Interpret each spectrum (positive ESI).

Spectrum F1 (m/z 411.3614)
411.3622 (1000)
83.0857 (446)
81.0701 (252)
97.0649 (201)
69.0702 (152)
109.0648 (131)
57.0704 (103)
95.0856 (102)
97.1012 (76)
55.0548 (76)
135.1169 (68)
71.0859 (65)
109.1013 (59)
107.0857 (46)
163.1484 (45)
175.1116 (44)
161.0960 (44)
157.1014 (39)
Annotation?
[M+H]+ of C29H46O; best candidate, uncertain: Stigmasta-4,22-dien-3-one, CCC(C=CC(C)C1CCC2C3CCC4=CC(=O)CCC4(C)C3CCC12C)C(C)C. Likely class: Steroids and steroid derivatives. RT 7.3 min.
Possible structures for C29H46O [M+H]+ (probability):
- 0.55 Stigmasta-4,22-dien-3-one, CCC(C=CC(C)C1CCC2C3CCC4=CC(=O)CCC4(C)C3CCC12C)C(C)C
- 0.45 other
Assigned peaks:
- 411.3622: precursor
- 175.1116: C12H15O+
- 163.1484: C12H19+
- 161.0960: C11H13O+
- 157.1014: C12H13+
- 109.1013: C8H13+
- 109.0648: C7H9O+
- 107.0857: C8H11+
- 97.1012: C7H13+
- 97.0649: C6H9O+
- 95.0856: C7H11+
- 83.0857: C6H11+
- 81.0701: C6H9+
- 71.0859: C5H11+
- 69.0702: C5H9+
- 57.0704: C4H9+
- 55.0548: C4H7+

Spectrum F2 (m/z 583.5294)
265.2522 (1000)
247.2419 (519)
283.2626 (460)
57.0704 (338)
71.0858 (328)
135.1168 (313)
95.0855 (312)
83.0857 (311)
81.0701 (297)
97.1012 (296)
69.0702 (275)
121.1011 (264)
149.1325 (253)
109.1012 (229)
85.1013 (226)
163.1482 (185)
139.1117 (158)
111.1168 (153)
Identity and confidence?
Candidate ion formulas, none certain: C36H71O5+ (score 0.77, explains 100%). If right, neutral C36H70O5, [M+H]+. Under C36H71O5+: fragment formulas: 283.2626 C18H35O2+, 265.2522 C18H33O+, 247.2419 C18H31+, 163.1482 C12H19+, 149.1325 C11H17+, 139.1117 C9H15O+, 111.1168 C8H15+, 109.1012 C8H13+, 97.1012 C7H13+, 95.0855 C7H11+, 85.1013 C6H13+, 83.0857 C6H11+, 81.0701 C6H9+, 71.0858 C5H11+, 69.0702 C5H9+, 57.0704 C4H9+. RT 7.3 min.

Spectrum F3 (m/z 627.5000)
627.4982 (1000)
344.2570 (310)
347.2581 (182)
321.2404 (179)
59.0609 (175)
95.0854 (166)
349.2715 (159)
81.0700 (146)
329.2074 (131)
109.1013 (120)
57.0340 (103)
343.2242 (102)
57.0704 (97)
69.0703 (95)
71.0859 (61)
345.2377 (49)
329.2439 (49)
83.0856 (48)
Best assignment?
Best ion formula, uncertain: C38H68NaO5+. This scan alone may not settle the call. RT 7.3 min.
Assigned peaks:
- 627.4982: precursor
- 345.2377: C20H34NaO3+
- 329.2439: C20H34NaO2+
- 329.2074: C19H30NaO3+
- 109.1013: C8H13+
- 95.0854: C7H11+
- 83.0856: C6H11+
- 81.0700: C6H9+
- 71.0859: C5H11+
- 69.0703: C5H9+
- 57.0704: C4H9+
- 57.0340: C3H5O+

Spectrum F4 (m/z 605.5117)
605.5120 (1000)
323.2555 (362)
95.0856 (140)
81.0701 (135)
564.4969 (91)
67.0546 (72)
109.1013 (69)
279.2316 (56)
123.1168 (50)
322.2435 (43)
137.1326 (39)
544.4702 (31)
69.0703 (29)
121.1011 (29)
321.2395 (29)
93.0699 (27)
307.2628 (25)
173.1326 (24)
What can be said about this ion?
Best ion formula, uncertain: C38H69O5+. Another ion of the same compound would help confirm this. RT 7.3 min.
Assigned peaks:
- 605.5120: precursor
- 307.2628: C20H35O2+
- 279.2316: C18H31O2+
- 173.1326: C13H17+
- 137.1326: C10H17+
- 123.1168: C9H15+
- 109.1013: C8H13+
- 95.0856: C7H11+
- 93.0699: C7H9+
- 81.0701: C6H9+
- 69.0703: C5H9+
- 67.0546: C5H7+

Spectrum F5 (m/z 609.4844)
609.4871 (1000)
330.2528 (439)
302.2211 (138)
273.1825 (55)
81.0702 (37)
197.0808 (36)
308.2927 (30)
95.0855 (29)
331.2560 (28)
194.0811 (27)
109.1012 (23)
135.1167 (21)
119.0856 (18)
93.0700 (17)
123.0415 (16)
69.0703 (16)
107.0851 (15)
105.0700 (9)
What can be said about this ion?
Tentatively the lipid FA 36:5;O2 ethyl ester (C38H66O4, [M+Na]+). Another ion of the same compound would help confirm this. RT 7.3 min.
Assigned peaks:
- 609.4871: precursor
- 273.1825: C16H26NaO2+
- 197.0808: C10H13O4+
- 119.0856: C9H11+
- 109.1012: C8H13+
- 95.0855: C7H11+
- 81.0702: C6H9+

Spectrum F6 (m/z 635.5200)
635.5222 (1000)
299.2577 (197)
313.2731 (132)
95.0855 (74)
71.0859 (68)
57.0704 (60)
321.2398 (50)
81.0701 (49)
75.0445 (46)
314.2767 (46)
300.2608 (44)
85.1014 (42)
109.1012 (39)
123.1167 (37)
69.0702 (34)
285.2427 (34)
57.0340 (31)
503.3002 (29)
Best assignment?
By mass alone: 123.1167 C9H15+, 109.1012 C8H13+, 95.0855 C7H11+, 85.1014 C6H13+, 81.0701 C6H9+, 75.0445 C3H7O2+, 71.0859 C5H11+, 69.0702 C5H9+, 57.0704 C4H9+, 57.0340 C3H5O+. RT 7.4 min.

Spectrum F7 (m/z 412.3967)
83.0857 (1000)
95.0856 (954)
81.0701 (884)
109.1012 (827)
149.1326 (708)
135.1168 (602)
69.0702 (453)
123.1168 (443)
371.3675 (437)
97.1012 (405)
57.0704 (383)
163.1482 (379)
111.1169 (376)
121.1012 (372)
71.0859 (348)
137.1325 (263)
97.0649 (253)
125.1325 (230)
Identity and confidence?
Best ion formula, uncertain: C29H50N+. Likely class: Steroids and steroid derivatives. RT 7.4 min.
Assigned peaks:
- 371.3675: C27H47+ loss of C2H3N
- 163.1482: C12H19+
- 149.1326: C11H17+
- 137.1325: C10H17+
- 125.1325: C9H17+
- 123.1168: C9H15+
- 111.1169: C8H15+
- 109.1012: C8H13+
- 97.1012: C7H13+
- 95.0856: C7H11+
- 83.0857: C6H11+
- 81.0701: C6H9+
- 71.0859: C5H11+
- 69.0702: C5H9+
- 57.0704: C4H9+

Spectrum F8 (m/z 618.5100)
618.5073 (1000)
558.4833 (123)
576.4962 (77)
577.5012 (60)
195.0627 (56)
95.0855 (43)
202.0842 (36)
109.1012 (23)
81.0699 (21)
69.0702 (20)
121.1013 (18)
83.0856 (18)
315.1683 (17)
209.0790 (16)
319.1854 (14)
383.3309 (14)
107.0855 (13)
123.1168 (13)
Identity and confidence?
Best ion formula, uncertain: C38H68NO5+. This scan alone may not settle the call. RT 7.4 min.
Assigned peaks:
- 618.5073: precursor
- 576.4962: C36H66NO4+ loss of C2H2O
- 383.3309: C27H43O+
- 123.1168: C9H15+
- 109.1012: C8H13+
- 107.0855: C8H11+
- 95.0855: C7H11+
- 83.0856: C6H11+
- 81.0699: C6H9+
- 69.0702: C5H9+

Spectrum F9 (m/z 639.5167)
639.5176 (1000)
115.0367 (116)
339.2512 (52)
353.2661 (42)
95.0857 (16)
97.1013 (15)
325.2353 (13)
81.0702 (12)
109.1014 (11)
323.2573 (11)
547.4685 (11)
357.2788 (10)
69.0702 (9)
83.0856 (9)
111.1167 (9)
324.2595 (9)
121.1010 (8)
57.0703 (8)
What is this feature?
By mass alone: 111.1167 C8H15+, 109.1014 C8H13+, 97.1013 C7H13+, 95.0857 C7H11+, 83.0856 C6H11+, 81.0702 C6H9+, 69.0702 C5H9+, 57.0703 C4H9+. RT 7.4 min.

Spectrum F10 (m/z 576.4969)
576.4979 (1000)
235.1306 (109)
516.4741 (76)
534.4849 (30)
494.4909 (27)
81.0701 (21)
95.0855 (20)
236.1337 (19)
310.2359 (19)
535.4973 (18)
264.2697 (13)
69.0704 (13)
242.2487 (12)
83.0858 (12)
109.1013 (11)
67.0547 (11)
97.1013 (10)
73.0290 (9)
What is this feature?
Likely formula C34H67NO4 ([M+Na]+, ion C34H67NNaO4+). RT 7.4 min.
Assigned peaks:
- 576.4979: precursor
- 534.4849: C32H65NNaO3+ loss of C2H2O
- 516.4741: C32H63NNaO2+ loss of C2H4O2
- 494.4909: C32H64NO2+ loss of C2H3NaO2
- 264.2697: C18H34N+
- 242.2487: C15H32NO+
- 235.1306: C12H20NaO3+
- 109.1013: C8H13+
- 97.1013: C7H13+
- 95.0855: C7H11+
- 83.0858: C6H11+
- 81.0701: C6H9+
- 73.0290: C3H5O2+
- 69.0704: C5H9+
- 67.0547: C5H7+

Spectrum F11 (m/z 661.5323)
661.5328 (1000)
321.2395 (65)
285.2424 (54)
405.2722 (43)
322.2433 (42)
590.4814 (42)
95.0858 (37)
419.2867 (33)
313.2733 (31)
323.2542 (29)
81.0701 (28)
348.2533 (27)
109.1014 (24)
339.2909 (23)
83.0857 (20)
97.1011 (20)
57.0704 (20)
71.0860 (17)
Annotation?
Best ion formula, uncertain: C39H74NaO6+. This scan alone may not settle the call. RT 7.4 min.
Assigned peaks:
- 661.5328: precursor
- 339.2909: C21H39O3+
- 323.2542: C18H36NaO3+
- 321.2395: C18H34NaO3+
- 313.2733: C19H37O3+
- 285.2424: C17H33O3+
- 109.1014: C8H13+
- 97.1011: C7H13+
- 95.0858: C7H11+
- 83.0857: C6H11+
- 81.0701: C6H9+
- 71.0860: C5H11+
- 57.0704: C4H9+

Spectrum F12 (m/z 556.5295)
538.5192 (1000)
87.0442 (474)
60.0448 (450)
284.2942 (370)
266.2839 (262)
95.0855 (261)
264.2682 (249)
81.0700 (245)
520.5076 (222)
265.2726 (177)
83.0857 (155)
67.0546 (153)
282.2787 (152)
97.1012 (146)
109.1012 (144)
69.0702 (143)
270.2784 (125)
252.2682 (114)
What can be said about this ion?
Likely formula C34H69NO4 ([M+H]+, ion C34H70NO4+). RT 7.4 min.
Assigned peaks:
- 538.5192: C34H68NO3+ loss of H2O
- 520.5076: C34H66NO2+ loss of 2 H2O
- 284.2942: C18H38NO+
- 282.2787: C18H36NO+
- 270.2784: C17H36NO+
- 266.2839: C18H36N+
- 264.2682: C18H34N+
- 252.2682: C17H34N+
- 109.1012: C8H13+
- 97.1012: C7H13+
- 95.0855: C7H11+
- 87.0442: C4H7O2+
- 83.0857: C6H11+
- 81.0700: C6H9+
- 69.0702: C5H9+
- 67.0546: C5H7+
- 60.0448: C2H6NO+

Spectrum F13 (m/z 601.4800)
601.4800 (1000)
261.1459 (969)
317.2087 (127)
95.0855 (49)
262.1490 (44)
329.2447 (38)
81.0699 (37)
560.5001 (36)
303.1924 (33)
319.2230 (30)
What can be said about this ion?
Candidate ion formulas, none certain: C33H65N2O7+ (score 0.15, explains 90%). By mass alone: 95.0855 C7H11+. RT 7.4 min.

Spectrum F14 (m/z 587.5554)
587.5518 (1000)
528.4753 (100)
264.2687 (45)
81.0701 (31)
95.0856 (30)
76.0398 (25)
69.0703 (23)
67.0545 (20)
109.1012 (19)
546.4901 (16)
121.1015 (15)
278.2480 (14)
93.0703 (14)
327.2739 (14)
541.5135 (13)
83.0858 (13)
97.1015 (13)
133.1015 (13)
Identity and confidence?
Precursor loses C2H6O to 541.5135. By mass alone: 133.1015 C10H13+, 109.1012 C8H13+, 97.1015 C7H13+, 95.0856 C7H11+, 93.0703 C7H9+, 83.0858 C6H11+, 81.0701 C6H9+, 76.0398 C2H6NO2+, 69.0703 C5H9+, 67.0545 C5H7+. RT 7.5 min.

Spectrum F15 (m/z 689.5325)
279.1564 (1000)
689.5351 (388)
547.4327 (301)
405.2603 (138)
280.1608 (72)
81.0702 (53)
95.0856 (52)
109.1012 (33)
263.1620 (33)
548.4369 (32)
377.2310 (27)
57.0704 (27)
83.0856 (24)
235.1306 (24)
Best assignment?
By mass alone: 95.0856 C7H11+, 81.0702 C6H9+. RT 7.5 min.

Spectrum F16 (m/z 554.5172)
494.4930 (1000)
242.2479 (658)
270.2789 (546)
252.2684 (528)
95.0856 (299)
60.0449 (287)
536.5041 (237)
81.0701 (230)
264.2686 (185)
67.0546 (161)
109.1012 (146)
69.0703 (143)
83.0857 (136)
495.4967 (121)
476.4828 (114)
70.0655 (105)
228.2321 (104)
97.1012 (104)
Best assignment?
Likely formula C34H67NO4 ([M+H]+, ion C34H68NO4+). RT 7.5 min.
Assigned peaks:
- 536.5041: C34H66NO3+ loss of H2O
- 494.4930: C32H64NO2+ loss of C2H4O2
- 476.4828: C32H62NO+ loss of C2H6O3
- 270.2789: C17H36NO+
- 264.2686: C18H34N+
- 252.2684: C17H34N+
- 242.2479: C15H32NO+
- 228.2321: C14H30NO+
- 109.1012: C8H13+
- 97.1012: C7H13+
- 95.0856: C7H11+
- 83.0857: C6H11+
- 81.0701: C6H9+
- 70.0655: C4H8N+
- 69.0703: C5H9+
- 67.0546: C5H7+
- 60.0449: C2H6NO+

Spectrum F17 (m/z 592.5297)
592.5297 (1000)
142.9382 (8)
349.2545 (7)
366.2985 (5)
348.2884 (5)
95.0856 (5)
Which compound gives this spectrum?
The ion is C35H71NNaO4+. Another ion of the same compound would help confirm this. RT 7.5 min.
Assigned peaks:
- 592.5297: precursor
- 366.2985: C20H41NNaO3+
- 348.2884: C20H39NNaO2+
- 95.0856: C7H11+

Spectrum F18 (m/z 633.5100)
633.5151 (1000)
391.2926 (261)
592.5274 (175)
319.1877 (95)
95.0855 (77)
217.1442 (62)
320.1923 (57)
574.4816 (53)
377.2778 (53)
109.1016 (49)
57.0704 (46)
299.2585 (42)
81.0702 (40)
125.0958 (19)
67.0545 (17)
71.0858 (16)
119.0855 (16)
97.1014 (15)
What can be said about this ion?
By mass alone: 119.0855 C9H11+, 109.1016 C8H13+, 97.1014 C7H13+, 95.0855 C7H11+, 81.0702 C6H9+, 71.0858 C5H11+, 67.0545 C5H7+, 57.0704 C4H9+. RT 7.5 min.

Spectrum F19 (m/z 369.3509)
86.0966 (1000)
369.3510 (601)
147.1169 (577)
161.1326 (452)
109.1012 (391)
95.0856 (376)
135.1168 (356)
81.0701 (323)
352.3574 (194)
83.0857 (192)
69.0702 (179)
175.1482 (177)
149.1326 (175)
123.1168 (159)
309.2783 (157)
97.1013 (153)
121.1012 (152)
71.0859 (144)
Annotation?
By mass alone: 161.1326 C12H17+, 149.1326 C11H17+, 147.1169 C11H15+, 123.1168 C9H15+, 109.1012 C8H13+, 97.1013 C7H13+, 95.0856 C7H11+, 86.0966 C5H12N+, 83.0857 C6H11+, 81.0701 C6H9+, 71.0859 C5H11+, 69.0702 C5H9+. RT 7.5 min.

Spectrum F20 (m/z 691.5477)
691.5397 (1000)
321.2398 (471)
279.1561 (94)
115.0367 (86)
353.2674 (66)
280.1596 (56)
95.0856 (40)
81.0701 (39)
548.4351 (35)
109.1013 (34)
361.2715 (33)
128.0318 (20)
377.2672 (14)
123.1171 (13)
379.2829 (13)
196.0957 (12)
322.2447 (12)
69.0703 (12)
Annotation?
By mass alone: 109.1013 C8H13+, 95.0856 C7H11+, 81.0701 C6H9+. RT 7.5 min.

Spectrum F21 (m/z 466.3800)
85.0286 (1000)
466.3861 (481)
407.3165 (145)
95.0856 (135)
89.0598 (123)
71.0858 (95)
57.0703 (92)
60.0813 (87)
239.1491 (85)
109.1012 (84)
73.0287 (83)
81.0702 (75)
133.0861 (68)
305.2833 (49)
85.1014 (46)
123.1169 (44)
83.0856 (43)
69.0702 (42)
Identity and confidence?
By mass alone: 109.1012 C8H13+, 95.0856 C7H11+, 89.0598 C4H9O2+, 85.0286 C4H5O2+, 81.0702 C6H9+, 73.0287 C3H5O2+, 71.0858 C5H11+, 60.0813 C3H10N+, 57.0703 C4H9+. RT 7.5 min.

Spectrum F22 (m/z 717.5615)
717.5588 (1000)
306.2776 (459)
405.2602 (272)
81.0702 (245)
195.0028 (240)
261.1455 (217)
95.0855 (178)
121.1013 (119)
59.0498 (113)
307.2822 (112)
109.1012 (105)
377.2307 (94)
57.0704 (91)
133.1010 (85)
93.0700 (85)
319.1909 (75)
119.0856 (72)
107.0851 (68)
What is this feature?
Candidate ion formulas, none certain: C39H77N2O9+ (score 0.17, explains 95%). By mass alone: 133.1010 C10H13+, 119.0856 C9H11+, 109.1012 C8H13+, 107.0851 C8H11+, 95.0855 C7H11+, 93.0700 C7H9+, 81.0702 C6H9+, 59.0498 C3H7O+, 57.0704 C4H9+. RT 7.6 min.

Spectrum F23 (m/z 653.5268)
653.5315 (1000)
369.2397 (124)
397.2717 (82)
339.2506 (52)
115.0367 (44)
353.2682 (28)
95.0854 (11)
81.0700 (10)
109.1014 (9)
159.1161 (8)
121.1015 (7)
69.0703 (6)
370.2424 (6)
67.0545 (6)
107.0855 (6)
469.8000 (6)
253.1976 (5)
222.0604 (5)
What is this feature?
By mass alone: 109.1014 C8H13+, 95.0854 C7H11+, 81.0700 C6H9+, 69.0703 C5H9+. RT 7.6 min.

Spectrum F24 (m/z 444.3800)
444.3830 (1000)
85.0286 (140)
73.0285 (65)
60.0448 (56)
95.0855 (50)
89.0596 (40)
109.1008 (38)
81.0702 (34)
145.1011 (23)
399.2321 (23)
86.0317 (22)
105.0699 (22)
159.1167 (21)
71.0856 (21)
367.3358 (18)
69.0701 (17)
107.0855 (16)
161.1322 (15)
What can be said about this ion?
Best ion formula, uncertain: C29H50NO2+. This scan alone may not settle the call. RT 7.6 min.
Assigned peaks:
- 444.3830: precursor
- 367.3358: C27H43+ loss of C2H7NO2
- 161.1322: C12H17+
- 159.1167: C12H15+
- 145.1011: C11H13+
- 109.1008: C8H13+
- 107.0855: C8H11+
- 105.0699: C8H9+
- 95.0855: C7H11+
- 85.0286: C4H5O2+
- 81.0702: C6H9+
- 73.0285: C3H5O2+
- 71.0856: C5H11+
- 69.0701: C5H9+
- 60.0448: C2H6NO+

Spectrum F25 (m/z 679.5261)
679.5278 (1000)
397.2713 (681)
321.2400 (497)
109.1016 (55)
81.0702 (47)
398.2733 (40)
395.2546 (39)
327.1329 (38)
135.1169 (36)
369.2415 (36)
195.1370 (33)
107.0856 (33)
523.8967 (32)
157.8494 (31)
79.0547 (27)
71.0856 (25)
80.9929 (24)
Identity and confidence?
Likely formula C42H72O5 ([M+Na]+, ion C42H72NaO5+). Another ion of the same compound would help confirm this. RT 7.6 min.
Assigned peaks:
- 679.5278: precursor
- 395.2546: C24H36NaO3+
- 321.2400: C18H34NaO3+
- 109.1016: C8H13+
- 107.0856: C8H11+
- 81.0702: C6H9+

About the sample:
Sample origin: Homo sapiens
Acquired on: Q Exactive
Sample metadata: method: C18 positive ESI, Q Exactive; material: feces; extract: ethanol-water (9:1); clinical group: healthy
Dataset: Amerindians UrbanizationGradient
